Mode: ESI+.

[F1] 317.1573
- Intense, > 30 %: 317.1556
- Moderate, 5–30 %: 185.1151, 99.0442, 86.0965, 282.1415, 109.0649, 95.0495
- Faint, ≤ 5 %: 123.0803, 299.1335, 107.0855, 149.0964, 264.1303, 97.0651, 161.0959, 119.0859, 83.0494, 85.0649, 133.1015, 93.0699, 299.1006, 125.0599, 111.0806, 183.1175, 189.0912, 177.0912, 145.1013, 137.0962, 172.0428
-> Mass differences fit C5H8O4 to 185.1151. Low-mass fragments fit 149.0964 C10H13O+, 145.1013 C11H13+, 137.0962 C9H13O+, 133.1015 C10H13+, 125.0599 C7H9O2+, 119.0859 C9H11+, 111.0806 C7H11O+, 109.0649 C7H9O+, 107.0855 C8H11+, 99.0442 C5H7O2+, 97.0651 C6H9O+, 95.0495 C6H7O+, 93.0699 C7H9+, 86.0965 C5H12N+, 85.0649 C5H9O+, 83.0494 C5H7O+. Possible markers: 86.0965 (leucine or isoleucine immonium). No formula scored well. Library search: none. Eluted at 274 s.

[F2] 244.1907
- Intense, > 30 %: 244.1909 [C13H26NO3+ precursor]
- Moderate, 5–30 %: 227.0916, 226.1800 [C13H24NO2+], 127.0753 [C7H11O2+], 151.0755, 209.1173, 95.0492 [C6H7O+], 191.1068, 109.0647 [C7H9O+]
- Faint, ≤ 5 %: 208.1695 [C13H22NO+], 121.1012, 81.0702 [C6H9+], 95.0858 [C7H11+], 163.0756, 149.0959 [C10H13O+], 111.0802 [C7H11O+], 107.0856 [C8H11+], 123.0806, 170.1173 [C9H16NO2+], 227.1269, 167.0705, 93.0701 [C7H9+], 212.0918, 181.0861, 135.0808, 83.0493 [C5H7O+], 139.0753, 86.0966 [C5H12N+]
-> Tentative composition C13H26NO3+. Eluted at 245 s.

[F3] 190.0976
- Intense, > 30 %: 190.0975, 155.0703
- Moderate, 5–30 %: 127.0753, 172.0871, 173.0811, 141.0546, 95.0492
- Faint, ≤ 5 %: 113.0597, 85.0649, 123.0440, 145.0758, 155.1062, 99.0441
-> The ion is C10H12N3O+. This scan alone may not settle the call. Eluted at 224 s.

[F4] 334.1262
- Intense, > 30 %: 334.1268 [C15H21NNaO6+ precursor]
- Moderate, 5–30 %: 281.1382 [C15H21O5+]
- Faint, ≤ 5 %: 95.0491 [C6H7O+], 263.1277 [C15H19O4+], 281.1019 [C14H17O6+], 299.1124, 253.1079 [C13H17O5+], 99.0440 [C5H7O2+], 316.1568, 316.1154 [C15H19NNaO5+], 153.0911 [C9H13O2+], 299.1486, 109.0650 [C7H9O+], 290.1376, 317.1181, 165.0912 [C10H13O2+], 288.1248, 177.0912 [C11H13O2+], 123.0804, 193.0862 [C11H13O3+], 236.1650, 149.0962 [C10H13O+], 263.0918 [C14H15O5+], 316.1917, 151.0755 [C9H11O2+], 271.1157, 167.0708 [C9H11O3+], 298.1798
-> Tentatively Domoic acid, CC(=CC=CC(C)C(=O)O)C1CNC(C(=O)O)C1CC(=O)O (C15H21NO6, [M+Na]+). Eluted at 207 s.
Structure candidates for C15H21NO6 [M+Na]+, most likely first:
Domoic acid, CC(=CC=CC(C)C(=O)O)C1CNC(C(=O)O)C1CC(=O)O (57%)
something else (43%)

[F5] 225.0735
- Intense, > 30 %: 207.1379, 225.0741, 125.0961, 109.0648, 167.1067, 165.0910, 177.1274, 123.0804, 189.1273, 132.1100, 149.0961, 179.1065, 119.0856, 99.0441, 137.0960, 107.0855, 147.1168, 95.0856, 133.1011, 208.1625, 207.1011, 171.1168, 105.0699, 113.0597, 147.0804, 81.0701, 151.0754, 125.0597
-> Tentative composition C9H14NaO5+. This scan alone may not settle the call. Eluted at 273 s.

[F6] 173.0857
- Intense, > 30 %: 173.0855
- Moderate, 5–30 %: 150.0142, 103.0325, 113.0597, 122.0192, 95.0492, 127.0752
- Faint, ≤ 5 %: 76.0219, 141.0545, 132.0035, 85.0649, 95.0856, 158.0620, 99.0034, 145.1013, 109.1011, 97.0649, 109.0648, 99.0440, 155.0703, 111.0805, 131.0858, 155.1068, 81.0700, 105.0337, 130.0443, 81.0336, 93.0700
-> Tentative composition C6H13N4S+. The call may need more than this one scan. Eluted at 267 s.

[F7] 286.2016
- Intense, > 30 %: 218.1389 [C10H20NO4+], 101.0598 [C5H9O2+], 286.2039 [C15H28NO4+ precursor]
- Moderate, 5–30 %: 251.1280, 233.1172, 168.1016 [C9H14NO2+], 140.1069 [C8H14NO+], 269.1382, 99.0441 [C5H7O2+], 205.1224 [C13H17O2+], 251.0917, 191.1066 [C12H15O2+], 223.0972, 98.0604 [C5H8NO+], 205.0864, 109.0653 [C7H9O+], 123.0804, 187.1117 [C13H15O+], 193.0855, 86.0965 [C5H12N+], 269.1019, 95.0493 [C6H7O+], 167.1068 [C10H15O2+], 107.0856 [C8H11+], 191.0703, 177.0914, 240.1242, 111.0441 [C6H7O2+]
-> Tentative composition C15H28NO4+. Eluted at 263 s.

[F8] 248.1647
- Intense, > 30 %: 248.1647 [C15H22NO2+ precursor]
- Moderate, 5–30 %: 181.0859, 117.0699 [C9H9+], 230.1541 [C15H20NO+], 153.0910 [C9H13O2+], 138.0912 [C8H12NO+], 91.0542 [C7H7+]
- Faint, ≤ 5 %: 139.0753 [C8H11O2+], 213.1119, 199.0965, 125.0963 [C8H13O+], 135.0805 [C9H11O+], 111.0803 [C7H11O+], 127.0753 [C7H11O2+], 190.1223 [C12H16NO+], 131.0854 [C10H11+], 137.0959 [C9H13O+], 111.0442 [C6H7O2+], 120.0808 [C8H10N+], 231.1224, 163.0754 [C10H11O2+], 97.0649 [C6H9O+], 107.0855 [C8H11+], 195.1169 [C15H15+], 195.1353, 230.1183, 98.0600 [C5H8NO+], 156.1021 [C8H14NO2+]
-> Likely formula C15H21NO2 ([M+H]+, ion C15H22NO2+). Eluted at 271 s.

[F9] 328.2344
- Intense, > 30 %: 296.2082 [C14H26N5O2+], 99.0917 [C5H11N2+]
- Moderate, 5–30 %: 128.1069 [C7H14NO+], 254.1864 [C13H24N3O2+], 86.0965 [C5H12N+], 141.1134 [C6H13N4+], 82.0653 [C5H8N+], 156.1020 [C8H14NO2+]
- Faint, ≤ 5 %: 293.1027, 124.0869, 278.1974, 265.1064, 229.1539, 311.1131, 114.0914, 310.2017, 310.1291, 293.1389, 247.0959, 215.1396, 275.1257, 222.1127, 264.1223, 296.1142, 292.1196, 224.0915, 275.0912, 311.1511
-> Tentative composition C15H30N5O3+. Eluted at 220 s.

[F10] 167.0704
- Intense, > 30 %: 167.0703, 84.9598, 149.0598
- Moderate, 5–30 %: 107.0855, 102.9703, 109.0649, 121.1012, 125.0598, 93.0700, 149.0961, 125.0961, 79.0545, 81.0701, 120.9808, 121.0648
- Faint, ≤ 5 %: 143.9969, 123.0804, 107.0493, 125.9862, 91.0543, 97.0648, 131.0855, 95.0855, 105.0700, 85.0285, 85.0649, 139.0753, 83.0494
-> Likely formula C9H10O3 ([M+H]+, ion C9H11O3+). Eluted at 234 s.

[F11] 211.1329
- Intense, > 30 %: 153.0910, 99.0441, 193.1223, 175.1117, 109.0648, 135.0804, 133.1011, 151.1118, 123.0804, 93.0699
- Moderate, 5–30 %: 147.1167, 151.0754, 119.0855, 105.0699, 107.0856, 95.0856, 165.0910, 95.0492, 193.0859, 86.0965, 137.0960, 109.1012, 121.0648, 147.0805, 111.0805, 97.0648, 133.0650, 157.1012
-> Mass differences fit H2O to 193.1223, 2 H2O to 175.1117, C2H4O2 to 151.1118, CH2O2 + H2O to 147.1167. Low-mass fragments fit 165.0910 C10H13O2+, 153.0910 C9H13O2+, 151.1118 C10H15O+, 151.0754 C9H11O2+, 147.1167 C11H15+, 137.0960 C9H13O+, 135.0804 C9H11O+, 133.1011 C10H13+, 121.0648 C8H9O+, 119.0855 C9H11+, 111.0805 C7H11O+, 109.1012 C8H13+, 109.0648 C7H9O+, 107.0856 C8H11+, 105.0699 C8H9+, 99.0441 C5H7O2+, 97.0648 C6H9O+, 95.0856 C7H11+, 95.0492 C6H7O+, 93.0699 C7H9+, 86.0965 C5H12N+. Possible markers: 86.0965 (leucine or isoleucine immonium). No formula scored well. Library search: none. Eluted at 258 s.

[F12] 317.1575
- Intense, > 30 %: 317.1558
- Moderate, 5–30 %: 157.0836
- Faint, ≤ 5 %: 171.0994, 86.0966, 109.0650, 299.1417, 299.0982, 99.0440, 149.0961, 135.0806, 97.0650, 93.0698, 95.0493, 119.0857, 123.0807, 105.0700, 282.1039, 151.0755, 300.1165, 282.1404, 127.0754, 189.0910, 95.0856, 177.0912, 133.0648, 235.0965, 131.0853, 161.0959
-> Mass differences fit C6H10O4 to 171.0994. Low-mass fragments fit 149.0961 C10H13O+, 135.0806 C9H11O+, 119.0857 C9H11+, 109.0650 C7H9O+, 99.0440 C5H7O2+, 97.0650 C6H9O+, 95.0493 C6H7O+, 93.0698 C7H9+, 86.0966 C5H12N+. No formula scored well. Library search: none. Eluted at 224 s.

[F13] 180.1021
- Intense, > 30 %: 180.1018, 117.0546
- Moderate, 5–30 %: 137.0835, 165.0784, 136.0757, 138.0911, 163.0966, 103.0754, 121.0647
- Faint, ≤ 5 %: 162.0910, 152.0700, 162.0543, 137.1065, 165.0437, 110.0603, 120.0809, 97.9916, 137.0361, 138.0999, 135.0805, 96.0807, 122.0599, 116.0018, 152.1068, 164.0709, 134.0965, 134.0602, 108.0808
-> Likely formula C10H13NO2 ([M+H]+, ion C10H14NO2+). Eluted at 227 s.

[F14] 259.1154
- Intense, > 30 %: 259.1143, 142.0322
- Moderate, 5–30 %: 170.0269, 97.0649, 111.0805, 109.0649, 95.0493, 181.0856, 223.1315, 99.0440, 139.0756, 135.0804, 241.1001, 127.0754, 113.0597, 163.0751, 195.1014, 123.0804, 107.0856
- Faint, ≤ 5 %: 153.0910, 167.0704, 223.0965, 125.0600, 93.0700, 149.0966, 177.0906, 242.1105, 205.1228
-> Low-mass fragments fit 135.0804 C9H11O+, 109.0649 C7H9O+, 107.0856 C8H11+, 97.0649 C6H9O+, 95.0493 C6H7O+, 93.0700 C7H9+. No formula scored well. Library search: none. Eluted at 216 s.

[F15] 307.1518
- Intense, > 30 %: 307.1525 [C15H24NaO5+ precursor]
- Moderate, 5–30 %: 275.1390, 289.1445
- Faint, ≤ 5 %: 289.1115, 173.0959 [C12H13O+], 257.1280, 145.1010 [C11H13+], 275.1023, 261.1148, 215.1062 [C14H15O2+], 95.0492 [C6H7O+], 243.0991, 187.1121 [C13H15O+], 201.0898, 99.0442 [C5H7O2+], 109.0649 [C7H9O+], 201.1268 [C14H17O+], 119.0856 [C9H11+], 159.0805 [C11H11O+], 123.0805, 247.1467, 157.1012 [C12H13+], 124.0756, 271.1331, 159.1164 [C12H15+], 229.1227 [C15H17O2+], 161.0965 [C11H13O+], 131.0859 [C10H11+]
-> Tentative composition C15H24NaO5+. Eluted at 268 s.

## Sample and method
Source given for the study: environmental samples
Instrument: Q Exactive
Preparation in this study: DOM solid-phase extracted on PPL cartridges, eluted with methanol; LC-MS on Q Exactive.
Setting: water depth 12 m
Extract: PPL solid-phase extraction, methanol
Material: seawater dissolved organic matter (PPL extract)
Data set: DOM - Patagonia Fjord
Keywords: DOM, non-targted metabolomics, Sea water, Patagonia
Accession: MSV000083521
